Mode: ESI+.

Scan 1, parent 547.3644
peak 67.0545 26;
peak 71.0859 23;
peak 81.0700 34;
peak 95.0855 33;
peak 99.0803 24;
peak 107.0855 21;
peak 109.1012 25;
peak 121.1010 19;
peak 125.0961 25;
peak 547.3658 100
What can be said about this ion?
Fragments with one fitting formula: 109.1012 C8H13+, 107.0855 C8H11+, 95.0855 C7H11+, 81.0700 C6H9+, 71.0859 C5H11+, 67.0545 C5H7+. Ranked ion formulas (unconfirmed): C32H51O7+ (96% of fragment height). Observed at 5.1 min.

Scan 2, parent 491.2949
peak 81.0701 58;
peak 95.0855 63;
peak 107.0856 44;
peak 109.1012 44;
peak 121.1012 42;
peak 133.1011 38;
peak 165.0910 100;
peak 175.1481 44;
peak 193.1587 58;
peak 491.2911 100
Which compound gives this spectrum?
Fragments with one fitting formula: 109.1012 C8H13+, 107.0856 C8H11+, 95.0855 C7H11+, 81.0701 C6H9+. Ranked ion formulas (unconfirmed): C35H39O2+ (100% of fragment height); C23H43N2O9+ (100% of fragment height). Observed at 5.1 min.

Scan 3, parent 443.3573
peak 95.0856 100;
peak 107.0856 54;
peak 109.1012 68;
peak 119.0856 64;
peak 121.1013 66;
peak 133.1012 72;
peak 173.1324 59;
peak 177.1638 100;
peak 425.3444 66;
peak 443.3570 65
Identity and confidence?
Fragments with one fitting formula: 173.1324 C13H17+, 119.0856 C9H11+, 109.1012 C8H13+, 107.0856 C8H11+, 95.0856 C7H11+. Ranked ion formulas (unconfirmed): C26H51O3S+ (100% of fragment height); C23H47N4O4+ (95% of fragment height). Observed at 5.1 min.

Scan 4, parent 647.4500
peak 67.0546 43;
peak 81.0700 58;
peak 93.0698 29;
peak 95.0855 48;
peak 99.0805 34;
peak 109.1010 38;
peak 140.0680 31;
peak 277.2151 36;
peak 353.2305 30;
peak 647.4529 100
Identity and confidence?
Ion formula probably C36H64NaO8+. This ion alone may not settle the call. Observed at 5.2 min.
Fragment ions: 67.0546 C5H7+ | 81.0700 C6H9+ | 93.0698 C7H9+ | 95.0855 C7H11+ | 99.0805 C6H11O+ | 109.1010 C8H13+ | 647.4529 precursor

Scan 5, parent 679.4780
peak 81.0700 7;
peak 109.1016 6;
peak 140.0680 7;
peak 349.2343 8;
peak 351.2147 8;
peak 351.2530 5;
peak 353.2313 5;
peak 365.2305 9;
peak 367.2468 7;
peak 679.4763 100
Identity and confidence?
Fragments with one fitting formula: 109.1016 C8H13+, 81.0700 C6H9+. Observed at 5.2 min.

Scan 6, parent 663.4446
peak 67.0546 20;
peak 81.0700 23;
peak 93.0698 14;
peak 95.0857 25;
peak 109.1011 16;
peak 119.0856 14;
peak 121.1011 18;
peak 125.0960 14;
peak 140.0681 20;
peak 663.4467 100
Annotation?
Fragments with one fitting formula: 119.0856 C9H11+, 109.1011 C8H13+, 95.0857 C7H11+, 93.0698 C7H9+, 81.0700 C6H9+, 67.0546 C5H7+. Observed at 5.3 min.

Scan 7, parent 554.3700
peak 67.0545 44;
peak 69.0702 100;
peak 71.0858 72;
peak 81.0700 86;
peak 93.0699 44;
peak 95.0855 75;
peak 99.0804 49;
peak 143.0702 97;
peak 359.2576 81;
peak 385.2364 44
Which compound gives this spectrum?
Fragments with one fitting formula: 95.0855 C7H11+, 93.0699 C7H9+, 81.0700 C6H9+, 71.0858 C5H11+, 69.0702 C5H9+, 67.0545 C5H7+. Observed at 5.3 min.

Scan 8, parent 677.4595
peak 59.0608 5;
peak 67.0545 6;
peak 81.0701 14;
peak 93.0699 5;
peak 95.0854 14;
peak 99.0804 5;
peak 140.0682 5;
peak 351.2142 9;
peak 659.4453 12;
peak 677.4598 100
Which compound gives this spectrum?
Fragments with one fitting formula: 95.0854 C7H11+, 93.0699 C7H9+, 81.0701 C6H9+, 67.0545 C5H7+, 59.0608 C2H7N2+. Ranked ion formulas (unconfirmed): C35H61N6O7+ (96% of fragment height); C34H65N2O11+ (91% of fragment height). Observed at 5.5 min.

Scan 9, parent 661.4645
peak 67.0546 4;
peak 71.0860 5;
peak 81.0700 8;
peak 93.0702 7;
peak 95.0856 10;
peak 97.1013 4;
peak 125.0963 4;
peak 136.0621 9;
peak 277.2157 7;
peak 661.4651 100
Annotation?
Likely formula C37H66O8 ([M+Na]+, ion C37H66NaO8+). This ion alone may not settle the call. Observed at 5.6 min.
Fragment ions: 67.0546 C5H7+ | 71.0860 C5H11+ | 81.0700 C6H9+ | 93.0702 C7H9+ | 95.0856 C7H11+ | 97.1013 C7H13+ | 125.0963 C8H13O+ | 661.4651 precursor

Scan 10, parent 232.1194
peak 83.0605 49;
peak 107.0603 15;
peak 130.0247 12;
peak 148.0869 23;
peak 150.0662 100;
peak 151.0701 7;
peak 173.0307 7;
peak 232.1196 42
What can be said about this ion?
Likely formula C11H13N5O ([M+H]+, ion C11H14N5O+). Observed at 5.7 min.
Fragment ions: 83.0605 C4H7N2+ loss of C7H7N3O | 107.0603 C6H7N2+ loss of C5H7N3O | 148.0869 C8H10N3+ loss of C3H4N2O | 150.0662 C7H8N3O+ loss of C4H6N2 | 232.1196 precursor

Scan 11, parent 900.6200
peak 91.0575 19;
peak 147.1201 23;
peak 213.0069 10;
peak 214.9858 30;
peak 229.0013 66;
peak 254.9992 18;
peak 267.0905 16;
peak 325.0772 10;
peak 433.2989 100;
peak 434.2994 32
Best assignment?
Unknown. Observed at 5.7 min.

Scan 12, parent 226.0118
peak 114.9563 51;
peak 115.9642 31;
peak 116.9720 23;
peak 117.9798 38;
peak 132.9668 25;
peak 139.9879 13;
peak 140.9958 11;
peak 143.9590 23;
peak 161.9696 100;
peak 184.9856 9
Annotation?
Reads as inorganic or metal-containing ion. Observed at 5.8 min.

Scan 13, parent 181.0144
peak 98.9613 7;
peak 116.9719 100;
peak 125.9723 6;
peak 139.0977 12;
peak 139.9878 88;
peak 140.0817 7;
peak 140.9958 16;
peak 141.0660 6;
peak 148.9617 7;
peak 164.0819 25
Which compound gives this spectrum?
Probably not a sample metabolite as such: nickel adduct ion, NiC6H9N3+. Observed at 5.8 min.

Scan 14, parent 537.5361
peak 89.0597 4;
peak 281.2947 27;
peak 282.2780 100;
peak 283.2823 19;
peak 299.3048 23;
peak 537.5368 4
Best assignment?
Tentatively N-[2-(hexadecanoylamino)ethyl]hexadecanamide, CCCCCCCCCCCCCCCC(=O)NCCNC(=O)CCCCCCCCCCCCCCC or a related isomer (C34H68N2O2, [M+H]+). Observed at 5.8 min.
Possible structures for C34H68N2O2 [M+H]+ (probability): N-[2-(hexadecanoylamino)ethyl]hexadecanamide, CCCCCCCCCCCCCCCC(=O)NCCNC(=O)CCCCCCCCCCCCCCC, p=0.68 | none of these, p=0.32
Fragment ions: 281.2947 C18H37N2+ | 282.2780 C18H36NO+ | 299.3048 C18H39N2O+ | 537.5368 precursor

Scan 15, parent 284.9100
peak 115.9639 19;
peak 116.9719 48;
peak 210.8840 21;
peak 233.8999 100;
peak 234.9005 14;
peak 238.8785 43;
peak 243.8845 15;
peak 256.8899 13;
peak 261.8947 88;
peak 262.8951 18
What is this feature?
Reads as inorganic or metal-containing ion. Observed at 5.9 min.

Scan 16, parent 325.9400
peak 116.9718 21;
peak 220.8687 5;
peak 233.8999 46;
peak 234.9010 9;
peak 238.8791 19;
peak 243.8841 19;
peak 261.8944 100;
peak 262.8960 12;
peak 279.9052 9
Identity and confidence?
Reads as inorganic or metal-containing ion. Observed at 5.9 min.

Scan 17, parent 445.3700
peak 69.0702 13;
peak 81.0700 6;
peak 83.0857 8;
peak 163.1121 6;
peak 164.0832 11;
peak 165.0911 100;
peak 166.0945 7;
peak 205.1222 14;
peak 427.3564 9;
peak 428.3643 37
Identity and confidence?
Likely formula C29H48O3 ([M+H]+, ion C29H49O3+). Likely class: Prenol lipids. Observed at 5.9 min.
Possible structures for C29H48O3 [M+H]+ (probability): Cc1c(C)c2c(c(C)c1O)CC(=O)C(C)(CCCC(C)CCCC(C)CCCC(C)C)O2, p=0.17 | Cc1c(C)c2c(c(C)c1O)CCC(C)(CCCC(C)CCCC(C)CCCC1(C)CO1)O2 (in silico), p=0.06 | none of these, p=0.77
Fragment ions: 69.0702 C5H9+ | 81.0700 C6H9+ | 83.0857 C6H11+ | 163.1121 C11H15O+ | 164.0832 C10H12O2+• | 165.0911 C10H13O2+ | 205.1222 C13H17O2+ | 427.3564 C29H47O2+ loss of H2O | 428.3643 C29H48O2+•

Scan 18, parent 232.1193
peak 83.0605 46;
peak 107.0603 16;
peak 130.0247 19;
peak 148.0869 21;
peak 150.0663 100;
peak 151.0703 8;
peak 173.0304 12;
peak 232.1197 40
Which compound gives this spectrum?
Likely formula C11H13N5O ([M+H]+, ion C11H14N5O+). Observed at 5.9 min.
Fragment ions: 83.0605 C4H7N2+ loss of C7H7N3O | 107.0603 C6H7N2+ loss of C5H7N3O | 148.0869 C8H10N3+ loss of C3H4N2O | 150.0663 C7H8N3O+ loss of C4H6N2 | 232.1197 precursor

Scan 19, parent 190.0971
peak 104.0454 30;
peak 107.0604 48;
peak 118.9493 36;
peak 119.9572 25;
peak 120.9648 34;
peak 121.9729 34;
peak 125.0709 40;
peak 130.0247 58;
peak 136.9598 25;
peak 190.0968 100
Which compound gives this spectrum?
Likely formula C10H11N3O ([M+H]+, ion C10H12N3O+). Some main peaks are unassigned, so the spectrum may be mixed. Observed at 5.9 min.

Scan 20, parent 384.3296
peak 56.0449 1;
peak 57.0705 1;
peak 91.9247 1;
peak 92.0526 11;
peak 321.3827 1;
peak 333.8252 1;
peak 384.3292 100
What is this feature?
Fragments with one fitting formula: 57.0705 C4H9+. Ranked ion formulas (unconfirmed): C23H46NOS+ (51% of fragment height). Observed at 5.9 min.

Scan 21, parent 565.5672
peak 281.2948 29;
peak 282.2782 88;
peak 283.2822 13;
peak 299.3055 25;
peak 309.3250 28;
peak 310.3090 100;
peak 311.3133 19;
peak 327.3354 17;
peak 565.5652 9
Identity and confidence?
Likely N-[2-(hexadecanoylamino)ethyl]octadecanamide, CCCCCCCCCCCCCCCCCC(=O)NCCNC(=O)CCCCCCCCCCCCCCC or a close isomer (C36H72N2O2, [M+H]+). Observed at 6.0 min.
Possible structures for C36H72N2O2 [M+H]+ (probability): N-[2-(hexadecanoylamino)ethyl]octadecanamide, CCCCCCCCCCCCCCCCCC(=O)NCCNC(=O)CCCCCCCCCCCCCCC, p=0.73 | none of these, p=0.27
Fragment ions: 281.2948 C18H37N2+ | 282.2782 C18H36NO+ | 299.3055 C18H39N2O+ | 309.3250 C20H41N2+ | 310.3090 C20H40NO+ | 327.3354 C20H43N2O+ | 565.5652 precursor

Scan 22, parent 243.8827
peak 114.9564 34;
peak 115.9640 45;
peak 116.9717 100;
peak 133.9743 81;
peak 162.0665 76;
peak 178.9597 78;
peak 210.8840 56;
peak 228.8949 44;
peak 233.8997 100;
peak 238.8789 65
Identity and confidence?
Reads as inorganic or metal-containing ion. Observed at 6.0 min.

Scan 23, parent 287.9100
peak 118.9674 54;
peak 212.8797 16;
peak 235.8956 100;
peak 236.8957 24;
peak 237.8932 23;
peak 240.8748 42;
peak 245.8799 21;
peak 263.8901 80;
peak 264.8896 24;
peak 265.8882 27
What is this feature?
Reads as inorganic or metal-containing ion. Observed at 6.0 min.

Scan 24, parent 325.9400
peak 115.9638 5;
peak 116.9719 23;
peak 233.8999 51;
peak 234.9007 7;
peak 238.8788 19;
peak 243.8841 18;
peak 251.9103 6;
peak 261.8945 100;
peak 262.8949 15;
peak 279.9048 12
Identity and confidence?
Reads as inorganic or metal-containing ion. Observed at 6.0 min.

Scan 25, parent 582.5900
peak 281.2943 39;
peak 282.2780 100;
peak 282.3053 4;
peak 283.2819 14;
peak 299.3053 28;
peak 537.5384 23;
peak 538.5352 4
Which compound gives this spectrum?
Likely N-[2-(hexadecanoylamino)ethyl]octadecanamide, CCCCCCCCCCCCCCCCCC(=O)NCCNC(=O)CCCCCCCCCCCCCCC or a close isomer (C36H72N2O2, [M+NH4]+). Observed at 6.1 min.
Possible structures for C36H72N2O2 [M+NH4]+ (probability): N-[2-(hexadecanoylamino)ethyl]octadecanamide, CCCCCCCCCCCCCCCCCC(=O)NCCNC(=O)CCCCCCCCCCCCCCC, p=0.71 | none of these, p=0.29
Fragment ions: 281.2943 C18H37N2+ | 282.2780 C18H36NO+ | 299.3053 C18H39N2O+ | 537.5384 C34H69N2O2+ loss of C2H7N

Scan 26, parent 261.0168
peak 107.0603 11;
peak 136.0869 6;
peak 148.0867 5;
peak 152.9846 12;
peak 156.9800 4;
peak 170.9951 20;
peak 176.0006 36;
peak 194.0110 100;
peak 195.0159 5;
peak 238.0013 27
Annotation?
Ranked ion formulas (unconfirmed): C8H9N2O6S+ (63% of fragment height). The first would be C8H8N2O6S as [M+H]+. If C8H9N2O6S+: assigned ions: 194.0110 C5H8NO5S+, 176.0006 C5H6NO4S+, 156.9800 C2H5O6S+, 152.9846 C3H5O5S+, 107.0603 C6H7N2+. Observed at 6.1 min.

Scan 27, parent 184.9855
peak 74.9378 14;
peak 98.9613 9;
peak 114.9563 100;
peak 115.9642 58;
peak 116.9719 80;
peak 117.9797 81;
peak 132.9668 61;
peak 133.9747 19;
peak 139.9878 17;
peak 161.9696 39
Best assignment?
Reads as inorganic or metal-containing ion. Observed at 6.1 min.

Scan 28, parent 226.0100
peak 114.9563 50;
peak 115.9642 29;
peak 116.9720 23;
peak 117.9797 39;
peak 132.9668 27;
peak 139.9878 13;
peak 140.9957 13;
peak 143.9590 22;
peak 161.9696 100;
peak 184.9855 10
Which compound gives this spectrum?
Reads as inorganic or metal-containing ion. Observed at 6.1 min.

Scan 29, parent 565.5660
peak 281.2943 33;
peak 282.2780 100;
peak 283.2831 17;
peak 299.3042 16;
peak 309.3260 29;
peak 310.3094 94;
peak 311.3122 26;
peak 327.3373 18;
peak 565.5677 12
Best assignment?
Likely N-[2-(hexadecanoylamino)ethyl]octadecanamide, CCCCCCCCCCCCCCCCCC(=O)NCCNC(=O)CCCCCCCCCCCCCCC or a close isomer (C36H72N2O2, [M+H]+). Observed at 6.1 min.
Possible structures for C36H72N2O2 [M+H]+ (probability): N-[2-(hexadecanoylamino)ethyl]octadecanamide, CCCCCCCCCCCCCCCCCC(=O)NCCNC(=O)CCCCCCCCCCCCCCC, p=0.73 | none of these, p=0.27
Fragment ions: 281.2943 C18H37N2+ | 282.2780 C18H36NO+ | 299.3042 C18H39N2O+ | 309.3260 C20H41N2+ | 310.3094 C20H40NO+ | 327.3373 C20H43N2O+ | 565.5677 precursor

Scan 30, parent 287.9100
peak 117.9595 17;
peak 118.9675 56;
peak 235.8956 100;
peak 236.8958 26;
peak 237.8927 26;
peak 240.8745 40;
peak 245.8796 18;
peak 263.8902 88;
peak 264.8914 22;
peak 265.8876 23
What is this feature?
Reads as inorganic or metal-containing ion. Observed at 6.2 min.

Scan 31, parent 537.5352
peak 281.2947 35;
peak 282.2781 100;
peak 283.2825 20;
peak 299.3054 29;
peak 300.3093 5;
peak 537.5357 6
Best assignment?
Tentatively N-[2-(hexadecanoylamino)ethyl]hexadecanamide, CCCCCCCCCCCCCCCC(=O)NCCNC(=O)CCCCCCCCCCCCCCC or a related isomer (C34H68N2O2, [M+H]+). Observed at 6.2 min.
Possible structures for C34H68N2O2 [M+H]+ (probability): N-[2-(hexadecanoylamino)ethyl]hexadecanamide, CCCCCCCCCCCCCCCC(=O)NCCNC(=O)CCCCCCCCCCCCCCC, p=0.68 | none of these, p=0.32
Fragment ions: 281.2947 C18H37N2+ | 282.2781 C18H36NO+ | 299.3054 C18H39N2O+ | 537.5357 precursor

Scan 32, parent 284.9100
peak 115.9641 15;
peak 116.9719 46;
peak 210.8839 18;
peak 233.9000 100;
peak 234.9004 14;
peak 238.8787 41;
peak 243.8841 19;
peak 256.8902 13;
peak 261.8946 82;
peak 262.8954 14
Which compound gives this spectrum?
Reads as inorganic or metal-containing ion. Observed at 6.2 min.

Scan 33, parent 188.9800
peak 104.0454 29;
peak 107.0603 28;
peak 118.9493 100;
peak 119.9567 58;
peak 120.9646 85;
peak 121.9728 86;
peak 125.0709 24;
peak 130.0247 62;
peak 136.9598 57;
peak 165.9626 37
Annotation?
Reads as inorganic or metal-containing ion. Observed at 6.2 min.

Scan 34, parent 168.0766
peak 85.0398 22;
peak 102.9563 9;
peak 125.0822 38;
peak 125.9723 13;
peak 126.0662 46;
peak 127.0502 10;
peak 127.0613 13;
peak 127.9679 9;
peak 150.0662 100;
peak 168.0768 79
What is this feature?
Likely formula C7H9N3O2 ([M+H]+, ion C7H10N3O2+). Observed at 6.2 min.
Fragment ions: 85.0398 C3H5N2O+ loss of C4H5NO | 126.0662 C5H8N3O+ loss of C2H2O | 127.0502 C5H7N2O2+ loss of C2H3N | 150.0662 C7H8N3O+ loss of H2O | 168.0768 precursor

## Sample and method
Sample origin: Mus musculus
Mass spectrometer: Q Exactive
Preparation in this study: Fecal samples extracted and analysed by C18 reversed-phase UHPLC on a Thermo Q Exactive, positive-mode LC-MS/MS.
Sample: method: C18 RP UHPLC, Q Exactive, positive mode; strain: C57BL/6N; treatment: sleep disruption; time: before sleep disruption; latitude and longitude as deposited: 42.06 N, 87.67 W; medium: regular chow diet; material: feces
Dataset: ONR MouseStudy
